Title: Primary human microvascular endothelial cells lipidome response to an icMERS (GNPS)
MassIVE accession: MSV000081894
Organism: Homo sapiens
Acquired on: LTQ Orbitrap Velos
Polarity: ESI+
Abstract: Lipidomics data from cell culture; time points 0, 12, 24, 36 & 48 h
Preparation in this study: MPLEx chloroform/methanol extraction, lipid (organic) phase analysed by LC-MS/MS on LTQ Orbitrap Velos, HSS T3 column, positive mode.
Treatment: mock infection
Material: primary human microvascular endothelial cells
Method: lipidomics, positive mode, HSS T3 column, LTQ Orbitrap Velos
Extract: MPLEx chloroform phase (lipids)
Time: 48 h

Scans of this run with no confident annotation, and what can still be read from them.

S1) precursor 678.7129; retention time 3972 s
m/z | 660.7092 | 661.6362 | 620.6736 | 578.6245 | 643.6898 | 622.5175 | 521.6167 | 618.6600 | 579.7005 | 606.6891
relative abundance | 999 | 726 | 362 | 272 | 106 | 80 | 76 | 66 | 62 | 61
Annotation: Reads as inorganic or metal-containing ion.

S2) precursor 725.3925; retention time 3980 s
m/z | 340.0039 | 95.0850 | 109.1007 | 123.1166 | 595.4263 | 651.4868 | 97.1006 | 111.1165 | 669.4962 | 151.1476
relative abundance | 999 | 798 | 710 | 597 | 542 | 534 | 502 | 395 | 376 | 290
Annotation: By mass alone: 151.1476 C11H19+, 123.1166 C9H15+, 111.1165 C8H15+, 109.1007 C8H13+, 97.1006 C7H13+, 95.0850 C7H11+. Formula: undetermined. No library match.

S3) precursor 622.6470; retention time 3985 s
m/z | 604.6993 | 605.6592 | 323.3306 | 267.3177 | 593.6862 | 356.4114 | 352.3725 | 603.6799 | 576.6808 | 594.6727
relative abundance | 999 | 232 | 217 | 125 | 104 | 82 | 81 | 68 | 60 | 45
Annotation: Ion formula probably C41H84NO2+.

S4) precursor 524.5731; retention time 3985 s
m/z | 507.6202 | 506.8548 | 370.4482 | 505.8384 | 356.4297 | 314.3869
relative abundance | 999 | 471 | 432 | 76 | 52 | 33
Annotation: Ion formula probably C35H74NO+. This scan alone may not settle the call.

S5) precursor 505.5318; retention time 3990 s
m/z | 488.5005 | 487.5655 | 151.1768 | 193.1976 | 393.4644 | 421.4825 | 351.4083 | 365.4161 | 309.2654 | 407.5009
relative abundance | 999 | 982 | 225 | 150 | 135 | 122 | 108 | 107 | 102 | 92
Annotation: Composition C35H69O+; not identified further. This scan alone may not settle the call.

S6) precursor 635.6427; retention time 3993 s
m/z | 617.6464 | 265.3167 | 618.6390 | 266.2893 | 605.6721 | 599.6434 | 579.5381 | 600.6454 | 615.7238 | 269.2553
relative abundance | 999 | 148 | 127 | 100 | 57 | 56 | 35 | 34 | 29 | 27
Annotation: Reads as inorganic or metal-containing ion.

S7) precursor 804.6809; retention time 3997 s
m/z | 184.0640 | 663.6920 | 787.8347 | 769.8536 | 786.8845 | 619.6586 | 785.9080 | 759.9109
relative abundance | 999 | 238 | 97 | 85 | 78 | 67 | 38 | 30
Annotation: Ion formula probably C46H95NO7P+. This scan alone may not settle the call.

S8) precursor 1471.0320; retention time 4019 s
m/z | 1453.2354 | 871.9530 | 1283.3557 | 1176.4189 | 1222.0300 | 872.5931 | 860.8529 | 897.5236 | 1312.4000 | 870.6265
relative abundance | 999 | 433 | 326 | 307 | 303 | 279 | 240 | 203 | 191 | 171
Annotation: Ion formula probably C81H150NO17P2+. Much of the strong signal is not assigned to this ion.

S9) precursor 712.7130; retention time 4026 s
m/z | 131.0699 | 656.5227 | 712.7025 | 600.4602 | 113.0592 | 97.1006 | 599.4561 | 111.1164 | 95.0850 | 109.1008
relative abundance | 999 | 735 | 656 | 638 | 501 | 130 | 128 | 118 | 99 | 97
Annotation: By mass alone: 131.0699 C6H11O3+, 113.0592 C6H9O2+, 111.1164 C8H15+, 109.1008 C8H13+, 97.1006 C7H13+, 95.0850 C7H11+. Formula: undetermined. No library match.

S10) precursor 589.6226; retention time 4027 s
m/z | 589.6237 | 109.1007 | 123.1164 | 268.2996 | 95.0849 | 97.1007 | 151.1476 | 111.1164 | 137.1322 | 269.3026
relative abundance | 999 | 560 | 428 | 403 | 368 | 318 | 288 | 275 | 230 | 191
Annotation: By mass alone: 151.1476 C11H19+, 137.1322 C10H17+, 123.1164 C9H15+, 111.1164 C8H15+, 109.1007 C8H13+, 97.1007 C7H13+, 95.0849 C7H11+. Formula: undetermined. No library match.

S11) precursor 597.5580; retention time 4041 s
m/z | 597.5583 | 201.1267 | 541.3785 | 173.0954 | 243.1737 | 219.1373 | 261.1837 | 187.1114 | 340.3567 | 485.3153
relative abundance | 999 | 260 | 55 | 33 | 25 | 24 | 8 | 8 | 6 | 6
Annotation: Formula candidates: C41H73O2+ (score 0.89, explains 75%). The first would be C41H72O2 as [M+H]+. Assuming C41H73O2+: assigned ions: 243.1737 C17H23O+, 219.1373 C14H19O2+, 201.1267 C14H17O+, 173.0954 C12H13O+. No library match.

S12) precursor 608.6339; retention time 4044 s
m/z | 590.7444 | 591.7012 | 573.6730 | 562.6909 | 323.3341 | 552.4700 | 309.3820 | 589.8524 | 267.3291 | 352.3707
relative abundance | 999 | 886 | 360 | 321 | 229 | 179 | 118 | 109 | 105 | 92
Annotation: Reads as inorganic or metal-containing ion.

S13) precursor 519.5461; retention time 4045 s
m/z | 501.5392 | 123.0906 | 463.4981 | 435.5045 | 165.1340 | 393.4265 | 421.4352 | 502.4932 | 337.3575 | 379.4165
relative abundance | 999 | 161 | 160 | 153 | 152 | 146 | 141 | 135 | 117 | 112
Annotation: Ion formula probably C36H71O+. This scan alone may not settle the call.

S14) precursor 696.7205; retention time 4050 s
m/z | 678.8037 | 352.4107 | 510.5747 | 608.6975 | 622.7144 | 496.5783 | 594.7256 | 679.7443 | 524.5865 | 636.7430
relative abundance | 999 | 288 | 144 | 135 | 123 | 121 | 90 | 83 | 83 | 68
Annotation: Reads as inorganic or metal-containing ion.

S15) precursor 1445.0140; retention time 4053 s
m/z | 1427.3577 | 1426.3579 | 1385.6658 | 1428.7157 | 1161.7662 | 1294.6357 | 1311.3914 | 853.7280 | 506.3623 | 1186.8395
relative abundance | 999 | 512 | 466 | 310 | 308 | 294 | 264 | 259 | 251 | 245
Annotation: Ion formula probably C79H148NO17P2+.

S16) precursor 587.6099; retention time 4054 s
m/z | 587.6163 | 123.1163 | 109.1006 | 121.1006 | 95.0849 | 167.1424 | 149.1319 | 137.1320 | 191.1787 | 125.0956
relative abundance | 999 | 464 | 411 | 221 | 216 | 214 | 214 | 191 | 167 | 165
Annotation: Formula candidates: C41H79O+ (score 0.78, explains 97%). Assuming C41H79O+: fragments: 191.1787 C14H23+, 167.1424 C11H19O+, 149.1319 C11H17+, 137.1320 C10H17+, 125.0956 C8H13O+, 123.1163 C9H15+, 121.1006 C9H13+, 109.1006 C8H13+, 95.0849 C7H11+. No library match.

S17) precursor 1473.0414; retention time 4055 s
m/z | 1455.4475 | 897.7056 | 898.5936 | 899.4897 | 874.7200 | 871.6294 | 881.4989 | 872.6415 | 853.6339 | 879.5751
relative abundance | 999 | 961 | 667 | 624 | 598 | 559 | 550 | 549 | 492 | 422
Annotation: Ion formula probably C81H150NO17P2+. What was isolated is the M+2 isotope of that ion.

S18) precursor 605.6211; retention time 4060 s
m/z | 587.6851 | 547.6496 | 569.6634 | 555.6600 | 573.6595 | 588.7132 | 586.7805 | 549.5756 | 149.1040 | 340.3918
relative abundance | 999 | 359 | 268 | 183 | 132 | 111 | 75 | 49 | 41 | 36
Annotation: Reads as inorganic or metal-containing ion.

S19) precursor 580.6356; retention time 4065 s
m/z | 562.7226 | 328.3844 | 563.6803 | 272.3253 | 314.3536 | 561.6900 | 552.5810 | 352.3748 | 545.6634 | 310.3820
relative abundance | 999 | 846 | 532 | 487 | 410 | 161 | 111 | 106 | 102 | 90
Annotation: Composition C39H82NO+; not identified further. This scan alone may not settle the call.

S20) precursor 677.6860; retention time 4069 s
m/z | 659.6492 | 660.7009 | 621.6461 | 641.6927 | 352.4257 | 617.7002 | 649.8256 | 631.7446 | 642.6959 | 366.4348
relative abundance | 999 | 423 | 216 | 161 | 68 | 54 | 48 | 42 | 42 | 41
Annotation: Reads as inorganic or metal-containing ion.

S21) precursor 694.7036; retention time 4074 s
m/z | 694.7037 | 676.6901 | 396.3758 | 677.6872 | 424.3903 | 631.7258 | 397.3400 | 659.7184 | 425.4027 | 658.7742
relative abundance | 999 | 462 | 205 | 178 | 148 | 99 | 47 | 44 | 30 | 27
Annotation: Ion formula probably C45H92NO3+.

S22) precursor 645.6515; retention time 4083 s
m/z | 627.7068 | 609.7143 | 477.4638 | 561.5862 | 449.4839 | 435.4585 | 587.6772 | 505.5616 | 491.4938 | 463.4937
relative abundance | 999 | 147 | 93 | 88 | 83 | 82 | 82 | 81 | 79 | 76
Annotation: Ion formula probably C44H85O2+. This scan alone may not settle the call.

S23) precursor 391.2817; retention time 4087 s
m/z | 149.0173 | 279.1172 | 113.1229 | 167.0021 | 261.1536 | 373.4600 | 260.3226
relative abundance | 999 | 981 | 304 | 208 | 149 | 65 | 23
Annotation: Ion formula probably C24H39O4+. Much of the strong signal is not assigned to this ion.

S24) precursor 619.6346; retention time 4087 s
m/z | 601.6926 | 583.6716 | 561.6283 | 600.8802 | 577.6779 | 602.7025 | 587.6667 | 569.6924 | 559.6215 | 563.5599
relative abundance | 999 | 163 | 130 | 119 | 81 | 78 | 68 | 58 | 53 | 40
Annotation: Composition C42H83O2+; not identified further. This scan alone may not settle the call.

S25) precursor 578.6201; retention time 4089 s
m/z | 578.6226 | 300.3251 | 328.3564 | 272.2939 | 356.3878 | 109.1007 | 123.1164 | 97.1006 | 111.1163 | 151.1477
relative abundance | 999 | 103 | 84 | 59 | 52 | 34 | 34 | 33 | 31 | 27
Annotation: Formula candidates: C39H80NO+ (score 0.76, explains 97%). The first would be C39H79NO as [M+H]+. Assuming C39H80NO+: fragment formulas: 356.3878 C23H50NO+, 328.3564 C21H46NO+, 300.3251 C19H42NO+, 272.2939 C17H38NO+, 151.1477 C11H19+, 123.1164 C9H15+, 111.1163 C8H15+, 109.1007 C8H13+, 97.1006 C7H13+. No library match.

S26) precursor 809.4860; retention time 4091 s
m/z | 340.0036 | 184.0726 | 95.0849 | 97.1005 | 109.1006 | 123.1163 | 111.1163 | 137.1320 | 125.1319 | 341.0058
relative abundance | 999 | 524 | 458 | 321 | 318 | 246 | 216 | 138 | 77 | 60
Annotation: By mass alone: 137.1320 C10H17+, 125.1319 C9H17+, 123.1163 C9H15+, 111.1163 C8H15+, 109.1006 C8H13+, 97.1005 C7H13+, 95.0849 C7H11+. Formula: undetermined. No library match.

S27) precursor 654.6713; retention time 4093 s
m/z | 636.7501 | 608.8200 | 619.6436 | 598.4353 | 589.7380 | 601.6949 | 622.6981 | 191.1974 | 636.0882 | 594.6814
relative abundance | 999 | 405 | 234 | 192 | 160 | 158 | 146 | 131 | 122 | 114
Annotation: Reads as inorganic or metal-containing ion.

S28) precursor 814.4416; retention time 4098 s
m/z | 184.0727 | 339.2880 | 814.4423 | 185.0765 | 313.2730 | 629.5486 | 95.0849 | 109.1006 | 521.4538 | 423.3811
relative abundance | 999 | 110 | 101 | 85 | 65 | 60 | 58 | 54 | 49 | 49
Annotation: By mass alone: 109.1006 C8H13+, 95.0849 C7H11+. Formula: undetermined. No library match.

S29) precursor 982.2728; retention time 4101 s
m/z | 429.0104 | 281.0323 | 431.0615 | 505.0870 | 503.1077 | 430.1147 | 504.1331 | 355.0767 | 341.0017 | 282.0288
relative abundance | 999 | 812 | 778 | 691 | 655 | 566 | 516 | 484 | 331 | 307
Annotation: Reads as siloxane background ion. This scan alone may not settle the call.

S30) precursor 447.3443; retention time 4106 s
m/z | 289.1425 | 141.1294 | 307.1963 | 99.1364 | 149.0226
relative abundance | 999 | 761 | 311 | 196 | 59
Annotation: Ion formula probably C28H47O4+. This scan alone may not settle the call. Much of the strong signal is not assigned to this ion.

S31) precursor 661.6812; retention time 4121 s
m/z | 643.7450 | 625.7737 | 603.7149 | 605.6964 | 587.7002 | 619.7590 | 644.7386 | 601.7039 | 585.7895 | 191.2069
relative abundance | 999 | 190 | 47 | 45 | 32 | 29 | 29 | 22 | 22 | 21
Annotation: Reads as inorganic or metal-containing ion.

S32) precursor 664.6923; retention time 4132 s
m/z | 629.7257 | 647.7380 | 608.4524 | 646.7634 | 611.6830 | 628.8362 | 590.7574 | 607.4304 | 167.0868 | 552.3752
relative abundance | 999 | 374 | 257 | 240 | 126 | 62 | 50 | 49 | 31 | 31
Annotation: Composition C44H90NO2+; not identified further. This scan alone may not settle the call. Much of the strong signal is not assigned to this ion.

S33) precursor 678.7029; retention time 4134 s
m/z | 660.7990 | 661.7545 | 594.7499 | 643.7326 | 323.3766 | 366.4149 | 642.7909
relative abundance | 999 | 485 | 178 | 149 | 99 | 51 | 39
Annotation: Reads as inorganic or metal-containing ion.

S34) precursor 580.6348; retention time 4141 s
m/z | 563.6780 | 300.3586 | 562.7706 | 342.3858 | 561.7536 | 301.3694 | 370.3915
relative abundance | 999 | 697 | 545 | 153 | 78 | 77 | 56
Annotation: Composition C39H82NO+; not identified further. This scan alone may not settle the call.
